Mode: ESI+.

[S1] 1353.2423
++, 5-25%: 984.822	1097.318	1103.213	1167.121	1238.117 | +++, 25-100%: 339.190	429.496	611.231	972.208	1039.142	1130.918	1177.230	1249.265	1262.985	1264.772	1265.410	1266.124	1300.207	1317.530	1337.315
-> Tentative composition C82H166N3O10+. This ion alone may not settle the call. Eluted at 1468 s.

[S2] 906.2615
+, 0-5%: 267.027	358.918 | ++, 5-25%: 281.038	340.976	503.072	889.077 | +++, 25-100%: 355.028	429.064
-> Reads as siloxane background ion. This scan alone may not settle the call. Estimated probability 0.93. Eluted at 1450 s.

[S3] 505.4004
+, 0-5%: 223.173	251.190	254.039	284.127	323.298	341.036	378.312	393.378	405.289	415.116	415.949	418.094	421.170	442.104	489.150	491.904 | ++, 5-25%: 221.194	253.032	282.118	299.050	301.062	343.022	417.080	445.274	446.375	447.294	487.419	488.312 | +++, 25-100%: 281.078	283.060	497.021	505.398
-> Tentative composition C30H53N2O4+. This scan alone may not settle the call. Much of the strong signal is not assigned to this ion. Eluted at 1538 s.

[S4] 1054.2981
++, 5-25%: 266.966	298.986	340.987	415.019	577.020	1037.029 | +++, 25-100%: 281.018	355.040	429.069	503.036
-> Reads as siloxane background ion. This scan alone may not settle the call. Estimated probability 0.93. Eluted at 1497 s.

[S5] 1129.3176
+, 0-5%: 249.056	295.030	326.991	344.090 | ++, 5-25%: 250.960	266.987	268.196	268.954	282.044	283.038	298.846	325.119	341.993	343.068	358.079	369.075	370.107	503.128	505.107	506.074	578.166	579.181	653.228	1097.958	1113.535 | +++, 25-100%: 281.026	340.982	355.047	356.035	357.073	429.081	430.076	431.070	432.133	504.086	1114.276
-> Reads as siloxane background ion. This scan alone may not settle the call. Estimated probability 0.93. Eluted at 1523 s.

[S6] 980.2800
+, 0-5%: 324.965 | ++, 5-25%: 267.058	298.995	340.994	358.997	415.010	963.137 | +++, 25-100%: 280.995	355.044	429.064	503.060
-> Reads as siloxane background ion. This scan alone may not settle the call. Estimated probability 0.93. Eluted at 1478 s.

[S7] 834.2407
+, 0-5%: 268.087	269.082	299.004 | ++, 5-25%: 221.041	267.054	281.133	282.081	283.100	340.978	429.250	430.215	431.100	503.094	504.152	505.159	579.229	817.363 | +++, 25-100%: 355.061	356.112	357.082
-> Reads as siloxane background ion. This scan alone may not settle the call. Estimated probability 0.93. Eluted at 1412 s.

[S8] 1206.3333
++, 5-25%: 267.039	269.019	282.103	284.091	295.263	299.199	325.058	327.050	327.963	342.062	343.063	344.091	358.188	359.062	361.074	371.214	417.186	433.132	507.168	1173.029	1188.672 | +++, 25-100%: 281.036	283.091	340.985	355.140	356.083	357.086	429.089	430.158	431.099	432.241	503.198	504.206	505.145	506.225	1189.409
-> Reads as siloxane background ion. This scan alone may not settle the call. Estimated probability 0.93. Eluted at 1544 s.

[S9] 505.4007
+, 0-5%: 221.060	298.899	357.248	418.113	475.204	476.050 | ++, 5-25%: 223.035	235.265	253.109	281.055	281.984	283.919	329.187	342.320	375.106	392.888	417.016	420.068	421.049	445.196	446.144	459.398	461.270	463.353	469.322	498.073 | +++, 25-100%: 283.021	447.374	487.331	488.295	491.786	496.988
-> Tentative composition C30H53N2O4+. This scan alone may not settle the call. Eluted at 1390 s.

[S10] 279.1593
+++, 25-100%: 149.024 [C8H5O3+ (C8H18O lost)]
-> Ion C16H23O4+, likely [M+H]+ of C16H22O4; structure open. Estimated probability 0.84. Eluted at 1514 s.
Candidates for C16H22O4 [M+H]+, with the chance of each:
Diisobutyl phthalate, CC(C)COC(=O)c1ccccc1C(=O)OCC(C)C: 0.26
Dibutyl phthalate, CCCCOC(=O)c1ccccc1C(=O)OCCCC: 0.07
Octyl hydrogen phthalate, CCCCCCCCOC(=O)c1ccccc1C(=O)O: 0.05
not listed: 0.62

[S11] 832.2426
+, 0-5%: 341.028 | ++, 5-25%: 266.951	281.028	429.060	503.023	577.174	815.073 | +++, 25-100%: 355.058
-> Reads as siloxane background ion. This scan alone may not settle the call. Estimated probability 0.93. Eluted at 1412 s.

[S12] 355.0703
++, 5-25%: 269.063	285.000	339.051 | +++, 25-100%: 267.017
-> Reads as siloxane background ion. This scan alone may not settle the call. Estimated probability 0.93. Eluted at 1407 s.

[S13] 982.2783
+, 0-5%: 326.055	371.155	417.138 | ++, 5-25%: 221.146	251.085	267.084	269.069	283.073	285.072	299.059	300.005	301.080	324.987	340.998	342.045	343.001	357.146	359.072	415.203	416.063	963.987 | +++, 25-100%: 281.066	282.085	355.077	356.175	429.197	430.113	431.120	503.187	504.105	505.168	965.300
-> Reads as siloxane background ion. This scan alone may not settle the call. Estimated probability 0.93. Eluted at 1478 s.

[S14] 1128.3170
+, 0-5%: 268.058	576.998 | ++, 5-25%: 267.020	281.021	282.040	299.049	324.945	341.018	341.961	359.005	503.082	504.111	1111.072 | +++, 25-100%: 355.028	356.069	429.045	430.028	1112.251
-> Reads as siloxane background ion. This scan alone may not settle the call. Estimated probability 0.93. Eluted at 1529 s.

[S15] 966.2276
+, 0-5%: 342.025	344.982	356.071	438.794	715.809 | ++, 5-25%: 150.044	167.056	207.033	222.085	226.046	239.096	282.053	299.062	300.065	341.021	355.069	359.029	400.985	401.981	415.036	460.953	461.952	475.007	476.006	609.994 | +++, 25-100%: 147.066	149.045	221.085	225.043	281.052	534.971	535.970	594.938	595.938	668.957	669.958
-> Reads as siloxane background ion. Estimated probability 0.95. Eluted at 1395 s.

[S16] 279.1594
+, 0-5%: 279.157 [C16H23O4+ (precursor)] | +++, 25-100%: 149.024 [C8H5O3+ (C8H18O lost)]
-> Ion C16H23O4+, likely [M+H]+ of C16H22O4; structure open. Estimated probability 0.88. Eluted at 1425 s.
Candidates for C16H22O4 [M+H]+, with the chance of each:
Diisobutyl phthalate, CC(C)COC(=O)c1ccccc1C(=O)OCC(C)C: 0.17
Dibutyl phthalate, CCCCOC(=O)c1ccccc1C(=O)OCCCC: 0.07
Octyl hydrogen phthalate, CCCCCCCCOC(=O)c1ccccc1C(=O)O: 0.06
not listed: 0.70

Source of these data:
Acquired on: LTQ Velos ETD
Method: lipidomics LC-MS/MS positive mode
Run type: blank
Project: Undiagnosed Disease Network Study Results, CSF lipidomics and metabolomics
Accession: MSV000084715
